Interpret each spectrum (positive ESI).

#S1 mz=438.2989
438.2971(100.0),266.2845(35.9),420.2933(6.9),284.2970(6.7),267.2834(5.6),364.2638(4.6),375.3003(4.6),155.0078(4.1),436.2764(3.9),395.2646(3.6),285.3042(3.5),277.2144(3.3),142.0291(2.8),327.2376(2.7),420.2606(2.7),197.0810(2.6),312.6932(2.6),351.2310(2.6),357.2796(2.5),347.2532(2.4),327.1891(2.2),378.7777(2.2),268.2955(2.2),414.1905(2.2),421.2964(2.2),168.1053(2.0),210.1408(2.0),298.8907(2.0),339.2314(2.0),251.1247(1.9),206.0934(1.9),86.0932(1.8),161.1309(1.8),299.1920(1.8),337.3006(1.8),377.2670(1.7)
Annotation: A weak lead: LPE O-16:1, C21H44NO6P, [M+H]+. Retention time: 473 s.

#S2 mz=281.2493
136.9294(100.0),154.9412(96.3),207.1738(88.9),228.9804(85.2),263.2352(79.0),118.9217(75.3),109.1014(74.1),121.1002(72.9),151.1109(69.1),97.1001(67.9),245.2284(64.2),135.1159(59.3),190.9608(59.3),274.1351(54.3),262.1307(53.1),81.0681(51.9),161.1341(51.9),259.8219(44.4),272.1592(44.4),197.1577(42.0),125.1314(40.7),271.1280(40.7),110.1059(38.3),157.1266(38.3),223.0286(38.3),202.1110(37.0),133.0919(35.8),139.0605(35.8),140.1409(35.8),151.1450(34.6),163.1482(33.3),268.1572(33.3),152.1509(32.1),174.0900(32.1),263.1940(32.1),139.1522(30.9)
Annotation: Tentative composition C18H33O2+. Much of the strong signal is not assigned to this ion. Retention time: 473 s.

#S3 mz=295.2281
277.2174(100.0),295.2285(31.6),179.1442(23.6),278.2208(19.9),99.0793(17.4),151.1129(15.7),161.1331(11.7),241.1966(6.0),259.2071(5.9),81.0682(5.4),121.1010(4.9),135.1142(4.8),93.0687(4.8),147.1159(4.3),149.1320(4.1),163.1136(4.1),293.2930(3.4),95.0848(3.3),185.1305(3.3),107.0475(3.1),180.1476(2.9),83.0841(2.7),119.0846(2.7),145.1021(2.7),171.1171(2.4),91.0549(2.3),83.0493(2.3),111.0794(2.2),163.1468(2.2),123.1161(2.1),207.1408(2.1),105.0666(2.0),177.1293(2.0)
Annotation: A weak lead: FA 18:3;O, C18H30O3, [M+H]+. Estimated probability 0.51. Retention time: 474 s.
Annotated peaks: 121.1010 C9H13+ (loss of C9H18O3); 147.1159 C11H15+ (loss of C7H16O3); 149.1320 C11H17+ (loss of C7H14O3); 161.1331 C12H17+ (loss of C6H14O3); 179.1442 C12H19O+ (loss of C6H12O2); 241.1966 C18H25+ (loss of 3 H2O); 259.2071 C18H27O+ (loss of 2 H2O); 277.2174 C18H29O2+ (loss of H2O); 295.2285 C18H31O3+ (precursor)

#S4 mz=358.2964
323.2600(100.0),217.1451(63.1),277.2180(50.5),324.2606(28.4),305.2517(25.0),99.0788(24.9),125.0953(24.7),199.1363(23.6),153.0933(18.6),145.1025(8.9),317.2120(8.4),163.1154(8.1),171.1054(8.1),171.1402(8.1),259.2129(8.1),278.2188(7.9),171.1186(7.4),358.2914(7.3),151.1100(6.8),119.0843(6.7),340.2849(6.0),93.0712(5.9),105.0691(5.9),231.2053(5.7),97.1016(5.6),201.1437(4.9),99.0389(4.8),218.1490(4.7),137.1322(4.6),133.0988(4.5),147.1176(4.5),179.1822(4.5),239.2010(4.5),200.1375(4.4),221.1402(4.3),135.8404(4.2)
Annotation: Losses from the precursor: H2O + NH3 to 323.2600. Tentative formulas, best first: C20H40NO4+ 0.76. The first would be C20H39NO4 as [M+H]+. If C20H40NO4+: assigned ions: 340.2849 C20H38NO3+, 323.2600 C20H35O3+, 277.2180 C18H29O2+, 239.2010 C15H27O2+, 147.1176 C11H15+, 137.1322 C10H17+, 125.0953 C8H13O+, 105.0691 C8H9+, 97.1016 C7H13+. Retention time: 474 s.

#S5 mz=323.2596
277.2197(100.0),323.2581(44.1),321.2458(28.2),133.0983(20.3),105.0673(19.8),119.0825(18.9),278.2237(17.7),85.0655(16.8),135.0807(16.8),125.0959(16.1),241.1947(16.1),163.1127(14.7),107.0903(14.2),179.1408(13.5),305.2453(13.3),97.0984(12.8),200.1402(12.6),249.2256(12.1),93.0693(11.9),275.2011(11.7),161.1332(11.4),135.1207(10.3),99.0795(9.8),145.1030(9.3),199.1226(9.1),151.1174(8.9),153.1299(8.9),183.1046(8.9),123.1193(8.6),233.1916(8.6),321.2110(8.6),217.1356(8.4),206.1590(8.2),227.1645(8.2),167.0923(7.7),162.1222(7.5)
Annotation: Tentative composition C20H35O3+. Much of the strong signal is not assigned to this ion. Retention time: 474 s.

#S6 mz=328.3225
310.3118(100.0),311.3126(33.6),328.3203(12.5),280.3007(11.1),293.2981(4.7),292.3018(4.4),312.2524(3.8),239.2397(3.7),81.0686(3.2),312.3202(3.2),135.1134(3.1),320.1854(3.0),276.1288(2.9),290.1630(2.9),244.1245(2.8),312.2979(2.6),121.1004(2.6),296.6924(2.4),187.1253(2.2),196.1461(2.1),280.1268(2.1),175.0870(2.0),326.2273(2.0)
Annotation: Ion C20H42NO2+, likely [M+H]+ of C20H41NO2; structure open. Estimated probability 0.82. Retention time: 474 s.
Annotated peaks: 280.3007 C19H38N+ (loss of CH4O2); 292.3018 C20H38N+ (loss of 2 H2O); 310.3118 C20H40NO+ (loss of H2O); 328.3203 C20H42NO2+ (precursor)
Structure candidates for C20H41NO2 [M+H]+, most likely first: N,N-Dimethylsphingosine, CCCCCCCCCCCCCC=CC(O)C(CO)N(C)C (0.16); 2-(methylamino)nonadec-4-ene-1,3-diol, CCCCCCCCCCCCCCC=CC(O)C(CO)NC (0.05); other (0.79)

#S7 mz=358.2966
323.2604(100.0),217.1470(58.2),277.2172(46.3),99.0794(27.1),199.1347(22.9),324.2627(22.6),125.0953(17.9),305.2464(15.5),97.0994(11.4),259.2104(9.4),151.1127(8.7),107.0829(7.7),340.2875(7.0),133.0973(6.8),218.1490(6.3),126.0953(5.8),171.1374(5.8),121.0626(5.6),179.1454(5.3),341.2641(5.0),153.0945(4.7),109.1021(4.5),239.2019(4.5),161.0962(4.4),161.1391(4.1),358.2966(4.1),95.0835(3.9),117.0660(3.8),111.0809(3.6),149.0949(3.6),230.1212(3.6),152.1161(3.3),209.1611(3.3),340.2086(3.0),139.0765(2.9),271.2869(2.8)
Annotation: Losses from the precursor: H2O + NH3 to 323.2604. Tentative formulas, best first: C20H40NO4+ 0.93. The first would be C20H39NO4 as [M+H]+. If C20H40NO4+: fragments: 323.2604 C20H35O3+, 305.2464 C20H33O2+, 277.2172 C18H29O2+, 239.2019 C15H27O2+, 171.1374 C10H19O2+, 161.0962 C11H13O+, 151.1127 C10H15O+, 125.0953 C8H13O+, 109.1021 C8H13+, 99.0794 C6H11O+. Retention time: 475 s.

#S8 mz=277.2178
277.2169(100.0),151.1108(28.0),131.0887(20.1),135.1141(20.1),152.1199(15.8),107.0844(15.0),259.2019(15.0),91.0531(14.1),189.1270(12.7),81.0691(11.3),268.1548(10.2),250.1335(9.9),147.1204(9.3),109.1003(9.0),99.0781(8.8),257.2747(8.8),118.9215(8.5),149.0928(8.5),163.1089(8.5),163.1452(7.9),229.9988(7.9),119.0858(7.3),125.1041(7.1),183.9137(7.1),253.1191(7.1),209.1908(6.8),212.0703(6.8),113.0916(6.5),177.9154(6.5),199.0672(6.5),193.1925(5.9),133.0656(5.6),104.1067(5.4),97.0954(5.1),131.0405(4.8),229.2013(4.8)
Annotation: Ion formula C18H29O2+; adduct and structure open. Retention time: 475 s.

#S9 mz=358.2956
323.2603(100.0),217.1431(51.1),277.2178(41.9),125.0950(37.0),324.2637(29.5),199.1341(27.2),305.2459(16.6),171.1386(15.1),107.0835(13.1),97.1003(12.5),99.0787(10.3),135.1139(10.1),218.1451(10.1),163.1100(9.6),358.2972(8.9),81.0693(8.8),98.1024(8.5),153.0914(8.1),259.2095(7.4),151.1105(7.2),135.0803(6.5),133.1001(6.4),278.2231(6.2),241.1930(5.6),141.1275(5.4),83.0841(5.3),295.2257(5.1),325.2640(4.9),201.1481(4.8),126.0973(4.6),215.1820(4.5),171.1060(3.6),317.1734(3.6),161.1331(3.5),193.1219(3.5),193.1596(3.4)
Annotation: Ion C20H40NO4+, likely [M+NH4]+ of C20H36O4; structure open. Estimated probability 0.86. Retention time: 476 s.
Annotated peaks: 81.0693 C6H9+; 97.1003 C7H13+; 133.1001 C10H13+; 135.0803 C9H11O+; 141.1275 C9H17O+; 153.0914 C9H13O2+; 171.1386 C10H19O2+ (loss of C10H21NO2); 199.1341 C11H19O3+ (loss of C9H21NO); 201.1481 C11H21O3+ (loss of C9H19NO); 217.1431 C11H21O4+ (loss of C9H19N); 277.2178 C18H29O2+ (loss of C2H11NO2); 295.2257 C18H31O3+ (loss of C2H9NO); 305.2459 C20H33O2+ (loss of 2 H2O + NH3); 323.2603 C20H35O3+ (loss of H2O + NH3); 358.2972 C20H40NO4+ (precursor)

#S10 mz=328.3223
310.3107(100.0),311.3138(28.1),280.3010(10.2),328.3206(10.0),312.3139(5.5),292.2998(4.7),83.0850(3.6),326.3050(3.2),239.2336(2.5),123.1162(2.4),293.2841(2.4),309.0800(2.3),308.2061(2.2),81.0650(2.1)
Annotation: Ion C20H42NO2+, likely [M+H]+ of C20H41NO2; structure open. Estimated probability 0.82. Retention time: 476 s.
Annotated peaks: 280.3010 C19H38N+ (loss of CH4O2); 292.2998 C20H38N+ (loss of 2 H2O); 310.3107 C20H40NO+ (loss of H2O); 328.3206 C20H42NO2+ (precursor)
Structure candidates for C20H41NO2 [M+H]+, most likely first: N,N-Dimethylsphingosine, CCCCCCCCCCCCCC=CC(O)C(CO)N(C)C (0.15); 2-(methylamino)nonadec-4-ene-1,3-diol, CCCCCCCCCCCCCCC=CC(O)C(CO)NC (0.03); other (0.82)

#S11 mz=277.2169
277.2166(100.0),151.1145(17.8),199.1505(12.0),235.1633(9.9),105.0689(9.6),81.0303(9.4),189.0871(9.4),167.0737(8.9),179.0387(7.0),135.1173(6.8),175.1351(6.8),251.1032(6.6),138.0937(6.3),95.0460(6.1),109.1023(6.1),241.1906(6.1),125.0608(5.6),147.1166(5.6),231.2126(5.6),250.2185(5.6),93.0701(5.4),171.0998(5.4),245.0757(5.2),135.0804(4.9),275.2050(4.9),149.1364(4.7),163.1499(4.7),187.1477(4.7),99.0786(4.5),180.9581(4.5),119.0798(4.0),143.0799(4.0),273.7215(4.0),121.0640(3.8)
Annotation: Tentative composition C18H29O2+. Retention time: 476 s.

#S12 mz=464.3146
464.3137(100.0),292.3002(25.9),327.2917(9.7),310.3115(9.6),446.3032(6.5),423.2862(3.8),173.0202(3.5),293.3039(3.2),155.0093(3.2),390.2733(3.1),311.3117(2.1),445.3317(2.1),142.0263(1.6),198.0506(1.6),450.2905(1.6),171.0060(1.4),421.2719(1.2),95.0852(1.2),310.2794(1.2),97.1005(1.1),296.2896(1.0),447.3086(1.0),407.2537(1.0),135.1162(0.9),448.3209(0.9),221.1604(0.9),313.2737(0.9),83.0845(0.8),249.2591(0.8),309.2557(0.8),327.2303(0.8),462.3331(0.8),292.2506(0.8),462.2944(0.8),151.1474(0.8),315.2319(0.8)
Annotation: A weak lead: LPE O-18:2, C23H46NO6P, [M+H]+. Estimated probability 0.55. Retention time: 478 s.
Annotated peaks: 95.0852 C7H11+; 97.1005 C7H13+; 142.0263 C2H9NO4P+; 155.0093 C3H8O5P+; 171.0060 C3H8O6P+; 173.0202 C3H10O6P+; 292.3002 C20H38N+ (loss of C3H9O6P); 310.3115 C20H40NO+ (loss of C3H7O5P); 327.2917 C20H39O3+ (loss of C3H8NO3P); 421.2719 C21H42O6P+ (loss of C2H5N); 423.2862 C21H44O6P+ (loss of C2H3N); 446.3032 C23H45NO5P+ (loss of H2O); 464.3137 C23H47NO6P+ (precursor)

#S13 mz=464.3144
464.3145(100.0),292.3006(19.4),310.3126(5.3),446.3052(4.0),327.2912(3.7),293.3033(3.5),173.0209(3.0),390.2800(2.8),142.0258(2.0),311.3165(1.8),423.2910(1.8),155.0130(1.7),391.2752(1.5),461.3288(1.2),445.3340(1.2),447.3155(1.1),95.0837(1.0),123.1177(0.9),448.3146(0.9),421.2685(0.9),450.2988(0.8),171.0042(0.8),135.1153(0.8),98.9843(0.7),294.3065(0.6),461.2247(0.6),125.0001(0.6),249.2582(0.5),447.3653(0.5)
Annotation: A weak lead: LPE O-18:2, C23H46NO6P, [M+H]+. Estimated probability 0.55. Retention time: 480 s.
Annotated peaks: 123.1177 C9H15+; 142.0258 C2H9NO4P+; 173.0209 C3H10O6P+; 292.3006 C20H38N+ (loss of C3H9O6P); 310.3126 C20H40NO+ (loss of C3H7O5P); 327.2912 C20H39O3+ (loss of C3H8NO3P); 421.2685 C21H42O6P+ (loss of C2H5N); 446.3052 C23H45NO5P+ (loss of H2O); 450.2988 C22H45NO6P+ (loss of CH2); 464.3145 C23H47NO6P+ (precursor)

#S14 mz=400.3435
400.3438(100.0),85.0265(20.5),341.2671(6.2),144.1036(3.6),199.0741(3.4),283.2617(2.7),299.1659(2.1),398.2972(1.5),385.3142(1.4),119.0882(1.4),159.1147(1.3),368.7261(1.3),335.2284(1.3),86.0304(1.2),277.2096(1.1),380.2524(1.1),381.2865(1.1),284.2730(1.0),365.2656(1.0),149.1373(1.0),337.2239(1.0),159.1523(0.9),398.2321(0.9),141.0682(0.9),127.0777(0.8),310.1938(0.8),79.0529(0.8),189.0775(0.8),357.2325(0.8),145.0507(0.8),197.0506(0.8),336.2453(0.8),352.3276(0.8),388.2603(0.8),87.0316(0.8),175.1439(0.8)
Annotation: Ion formula C23H46NO4+; adduct and structure open. Retention time: 480 s.

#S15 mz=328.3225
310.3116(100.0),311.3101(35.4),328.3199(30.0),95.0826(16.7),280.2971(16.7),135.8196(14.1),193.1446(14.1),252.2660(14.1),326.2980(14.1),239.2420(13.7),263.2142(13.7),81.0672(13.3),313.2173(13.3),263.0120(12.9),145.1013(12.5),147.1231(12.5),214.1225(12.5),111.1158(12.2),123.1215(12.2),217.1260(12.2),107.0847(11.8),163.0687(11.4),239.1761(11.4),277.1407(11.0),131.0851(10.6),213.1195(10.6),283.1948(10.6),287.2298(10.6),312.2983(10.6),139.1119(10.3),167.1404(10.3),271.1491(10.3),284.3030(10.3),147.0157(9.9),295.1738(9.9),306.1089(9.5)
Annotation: Ion formula C20H42NO2+; adduct and structure open. Much of the strong signal is not assigned to this ion. Retention time: 481 s.

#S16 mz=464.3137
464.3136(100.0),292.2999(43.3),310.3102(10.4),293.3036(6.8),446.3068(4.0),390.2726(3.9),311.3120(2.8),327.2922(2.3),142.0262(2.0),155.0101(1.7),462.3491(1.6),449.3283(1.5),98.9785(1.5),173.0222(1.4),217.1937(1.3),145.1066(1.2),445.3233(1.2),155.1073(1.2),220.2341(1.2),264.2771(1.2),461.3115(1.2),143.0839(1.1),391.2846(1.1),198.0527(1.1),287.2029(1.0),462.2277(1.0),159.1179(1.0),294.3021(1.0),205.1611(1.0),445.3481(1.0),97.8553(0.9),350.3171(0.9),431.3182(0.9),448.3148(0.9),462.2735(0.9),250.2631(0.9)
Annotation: A weak lead: LPE O-18:2, C23H46NO6P, [M+H]+. A better scan would help confirm this. Estimated probability 0.54. Retention time: 481 s.
Annotated peaks: 142.0262 C2H9NO4P+; 292.2999 C20H38N+ (loss of C3H9O6P); 310.3102 C20H40NO+ (loss of C3H7O5P); 464.3136 C23H47NO6P+ (precursor)

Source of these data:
Organism: Mus musculus
Instrument: maXis
Study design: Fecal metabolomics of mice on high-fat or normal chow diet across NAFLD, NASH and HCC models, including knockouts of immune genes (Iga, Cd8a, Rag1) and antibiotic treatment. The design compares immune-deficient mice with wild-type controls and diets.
This injection: antibiotics: none; time: 11 months; method: reverse phase C18, ESI positive, maXis Impact HD; extract: ethanol-water (9:1); genotype: Iga knockout; treatment: high-fat diet; material: feces; health: obese no IgA; strain: C57Bl/6
Dataset: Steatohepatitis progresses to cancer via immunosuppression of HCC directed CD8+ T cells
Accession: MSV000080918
